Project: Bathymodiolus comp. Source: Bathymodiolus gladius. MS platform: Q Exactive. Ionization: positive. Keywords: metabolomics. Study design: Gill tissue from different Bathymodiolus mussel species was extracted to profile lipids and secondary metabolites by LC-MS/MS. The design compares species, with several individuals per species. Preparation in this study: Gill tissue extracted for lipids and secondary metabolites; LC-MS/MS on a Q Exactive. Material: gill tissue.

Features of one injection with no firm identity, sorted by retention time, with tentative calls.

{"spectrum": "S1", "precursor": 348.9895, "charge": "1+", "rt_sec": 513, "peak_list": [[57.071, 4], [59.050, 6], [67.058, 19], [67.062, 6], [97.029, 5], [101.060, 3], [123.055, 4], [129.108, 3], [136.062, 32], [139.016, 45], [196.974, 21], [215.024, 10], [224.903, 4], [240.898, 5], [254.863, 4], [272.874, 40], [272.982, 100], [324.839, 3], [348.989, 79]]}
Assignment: Likely Tris(1-chloro-2-propyl)phosphate, CC(CCl)OP(=O)(OC(C)CCl)OC(C)CCl or a close isomer (C9H18Cl3O4P, [M+Na]+).

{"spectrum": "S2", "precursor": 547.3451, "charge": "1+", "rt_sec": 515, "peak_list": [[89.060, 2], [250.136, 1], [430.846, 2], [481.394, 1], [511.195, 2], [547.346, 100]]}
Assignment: Ion formula C26H52NaO10+; adduct and structure open. This ion alone may not settle the call.

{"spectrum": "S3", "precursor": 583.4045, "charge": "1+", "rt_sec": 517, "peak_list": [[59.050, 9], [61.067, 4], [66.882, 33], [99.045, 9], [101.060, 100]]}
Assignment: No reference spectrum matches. No confident formula. Fragments with one fitting formula: 101.060 C5H9O2+, 99.045 C5H7O2+, 59.050 C3H7O+.
